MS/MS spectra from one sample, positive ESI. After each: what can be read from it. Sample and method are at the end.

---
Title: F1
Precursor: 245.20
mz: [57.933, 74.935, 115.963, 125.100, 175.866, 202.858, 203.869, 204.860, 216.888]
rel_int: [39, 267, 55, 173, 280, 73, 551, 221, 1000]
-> Likely inorganic or metal-containing ion. Estimated probability 0.80. Observed at 999 s.

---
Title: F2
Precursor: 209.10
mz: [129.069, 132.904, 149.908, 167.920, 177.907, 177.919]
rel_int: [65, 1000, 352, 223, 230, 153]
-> Likely inorganic or metal-containing ion. Estimated probability 0.80. Observed at 997 s.

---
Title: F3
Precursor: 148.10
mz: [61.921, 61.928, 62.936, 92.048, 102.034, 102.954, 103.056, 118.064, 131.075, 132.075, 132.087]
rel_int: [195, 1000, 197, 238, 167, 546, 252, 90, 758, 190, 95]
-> Likely inorganic or metal-containing ion. A better scan would help confirm this. Estimated probability 0.78. Observed at 998 s.

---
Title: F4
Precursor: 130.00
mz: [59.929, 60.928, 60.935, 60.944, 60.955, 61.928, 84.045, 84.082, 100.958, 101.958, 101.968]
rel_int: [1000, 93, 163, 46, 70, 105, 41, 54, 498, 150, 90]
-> Likely inorganic or metal-containing ion. Estimated probability 0.80. Observed at 1002 s.

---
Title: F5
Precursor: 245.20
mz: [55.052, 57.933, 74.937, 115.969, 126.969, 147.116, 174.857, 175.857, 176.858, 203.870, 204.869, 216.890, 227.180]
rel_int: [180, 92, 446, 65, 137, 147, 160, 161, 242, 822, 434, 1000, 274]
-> Likely inorganic or metal-containing ion. A better scan would help confirm this. Estimated probability 0.78. Observed at 997 s.

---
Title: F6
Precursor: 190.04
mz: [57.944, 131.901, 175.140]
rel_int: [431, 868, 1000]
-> Likely inorganic or metal-containing ion. A better scan would help confirm this. Estimated probability 0.78. Observed at 1000 s.

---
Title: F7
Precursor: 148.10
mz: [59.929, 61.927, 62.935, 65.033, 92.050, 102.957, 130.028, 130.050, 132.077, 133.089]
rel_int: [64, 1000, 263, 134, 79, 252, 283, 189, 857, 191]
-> Likely inorganic or metal-containing ion. A better scan would help confirm this. Estimated probability 0.78. Observed at 1001 s.

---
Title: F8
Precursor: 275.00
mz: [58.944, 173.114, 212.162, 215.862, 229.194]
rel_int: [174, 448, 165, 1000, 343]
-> Likely inorganic or metal-containing ion. A better scan would help confirm this. Estimated probability 0.78. Observed at 997 s.

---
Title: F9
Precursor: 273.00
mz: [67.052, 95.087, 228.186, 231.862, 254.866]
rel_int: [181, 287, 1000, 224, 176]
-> Likely inorganic or metal-containing ion. A better scan would help confirm this. Estimated probability 0.78. Observed at 997 s.

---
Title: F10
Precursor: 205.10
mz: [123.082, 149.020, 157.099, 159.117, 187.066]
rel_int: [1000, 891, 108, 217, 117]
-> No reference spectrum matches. No formula scored well. Observed at 1001 s.

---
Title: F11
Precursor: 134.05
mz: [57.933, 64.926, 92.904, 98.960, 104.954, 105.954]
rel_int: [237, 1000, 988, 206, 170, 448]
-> Likely inorganic or metal-containing ion. Estimated probability 0.80. Observed at 998 s.

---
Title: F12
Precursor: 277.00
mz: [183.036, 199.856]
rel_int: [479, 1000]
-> Likely inorganic or metal-containing ion. A better scan would help confirm this. Estimated probability 0.78. Observed at 1001 s.

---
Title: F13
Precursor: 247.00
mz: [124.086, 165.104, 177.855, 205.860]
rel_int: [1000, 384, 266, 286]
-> Likely inorganic or metal-containing ion. A better scan would help confirm this. Estimated probability 0.78. Observed at 997 s.

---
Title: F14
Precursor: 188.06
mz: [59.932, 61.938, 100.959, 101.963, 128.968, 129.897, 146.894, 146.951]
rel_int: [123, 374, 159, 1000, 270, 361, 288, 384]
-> Likely inorganic or metal-containing ion. Estimated probability 0.80. Observed at 1000 s.

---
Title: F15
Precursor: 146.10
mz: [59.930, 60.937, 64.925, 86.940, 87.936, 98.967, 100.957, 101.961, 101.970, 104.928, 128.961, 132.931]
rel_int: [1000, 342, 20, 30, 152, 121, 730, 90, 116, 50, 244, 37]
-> Likely inorganic or metal-containing ion. Estimated probability 0.80. Observed at 1001 s.

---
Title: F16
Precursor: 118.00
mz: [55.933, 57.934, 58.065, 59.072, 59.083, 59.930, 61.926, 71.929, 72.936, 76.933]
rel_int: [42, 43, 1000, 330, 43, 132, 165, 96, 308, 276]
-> Likely inorganic or metal-containing ion. A better scan would help confirm this. Estimated probability 0.78. Observed at 999 s.

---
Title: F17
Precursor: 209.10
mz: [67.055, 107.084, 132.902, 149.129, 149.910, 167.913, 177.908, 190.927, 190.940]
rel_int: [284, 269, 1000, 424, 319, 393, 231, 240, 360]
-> Likely inorganic or metal-containing ion. Estimated probability 0.80. Observed at 1002 s.

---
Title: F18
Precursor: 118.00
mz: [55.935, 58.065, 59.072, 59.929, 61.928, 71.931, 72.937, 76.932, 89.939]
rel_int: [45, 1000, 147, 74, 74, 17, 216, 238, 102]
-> Likely inorganic or metal-containing ion. A better scan would help confirm this. Estimated probability 0.78. Observed at 1001 s.

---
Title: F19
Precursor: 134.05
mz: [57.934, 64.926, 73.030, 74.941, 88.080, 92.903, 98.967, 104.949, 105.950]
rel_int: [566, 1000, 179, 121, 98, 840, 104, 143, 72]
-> Likely inorganic or metal-containing ion. Estimated probability 0.80. Observed at 1000 s.

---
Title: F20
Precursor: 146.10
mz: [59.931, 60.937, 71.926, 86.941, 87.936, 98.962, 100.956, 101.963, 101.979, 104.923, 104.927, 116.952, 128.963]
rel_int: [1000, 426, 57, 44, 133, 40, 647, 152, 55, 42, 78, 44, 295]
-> Likely inorganic or metal-containing ion. Estimated probability 0.80. Observed at 998 s.

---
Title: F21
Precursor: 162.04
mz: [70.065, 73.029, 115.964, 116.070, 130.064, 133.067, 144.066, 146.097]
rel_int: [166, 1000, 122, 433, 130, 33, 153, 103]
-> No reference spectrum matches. No formula scored well. Observed at 997 s.

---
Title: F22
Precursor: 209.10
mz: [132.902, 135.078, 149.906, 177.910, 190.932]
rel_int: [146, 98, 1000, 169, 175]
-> Likely inorganic or metal-containing ion. A better scan would help confirm this. Estimated probability 0.78. Observed at 999 s.

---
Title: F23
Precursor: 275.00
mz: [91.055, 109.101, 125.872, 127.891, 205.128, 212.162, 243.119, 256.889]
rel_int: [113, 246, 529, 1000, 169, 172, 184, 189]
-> Likely inorganic or metal-containing ion. A better scan would help confirm this. Estimated probability 0.78. Observed at 1000 s.

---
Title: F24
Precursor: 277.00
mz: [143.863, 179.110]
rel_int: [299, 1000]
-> Likely inorganic or metal-containing ion. A better scan would help confirm this. Estimated probability 0.78. Observed at 999 s.

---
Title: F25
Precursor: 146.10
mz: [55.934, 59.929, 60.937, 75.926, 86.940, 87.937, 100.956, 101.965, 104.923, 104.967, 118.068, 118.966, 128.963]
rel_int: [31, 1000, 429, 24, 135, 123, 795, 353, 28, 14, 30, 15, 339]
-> Likely inorganic or metal-containing ion. Estimated probability 0.80. Observed at 996 s.

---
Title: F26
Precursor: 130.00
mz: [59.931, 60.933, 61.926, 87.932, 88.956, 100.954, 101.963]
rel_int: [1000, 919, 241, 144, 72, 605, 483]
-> Likely inorganic or metal-containing ion. Estimated probability 0.80. Observed at 999 s.

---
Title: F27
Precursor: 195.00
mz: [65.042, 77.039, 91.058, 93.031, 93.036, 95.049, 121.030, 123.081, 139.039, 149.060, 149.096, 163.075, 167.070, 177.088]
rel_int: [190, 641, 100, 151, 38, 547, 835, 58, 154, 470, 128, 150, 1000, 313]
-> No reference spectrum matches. No formula scored well. Observed at 1002 s.

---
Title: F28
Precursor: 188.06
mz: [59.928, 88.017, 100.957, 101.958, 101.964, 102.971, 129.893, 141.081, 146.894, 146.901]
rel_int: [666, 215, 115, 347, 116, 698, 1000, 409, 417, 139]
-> Likely inorganic or metal-containing ion. A better scan would help confirm this. Estimated probability 0.78. Observed at 998 s.

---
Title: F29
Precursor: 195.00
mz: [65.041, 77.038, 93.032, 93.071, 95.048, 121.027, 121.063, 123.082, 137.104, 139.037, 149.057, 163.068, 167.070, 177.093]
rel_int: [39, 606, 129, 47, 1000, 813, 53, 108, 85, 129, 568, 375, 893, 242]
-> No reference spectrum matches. No formula scored well. Observed at 997 s.

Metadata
MS platform: ABI Sciex 5600 TripleTOF
Study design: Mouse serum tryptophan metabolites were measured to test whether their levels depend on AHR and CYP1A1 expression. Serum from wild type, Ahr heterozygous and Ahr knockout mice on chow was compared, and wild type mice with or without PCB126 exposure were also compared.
Run type: standard
Run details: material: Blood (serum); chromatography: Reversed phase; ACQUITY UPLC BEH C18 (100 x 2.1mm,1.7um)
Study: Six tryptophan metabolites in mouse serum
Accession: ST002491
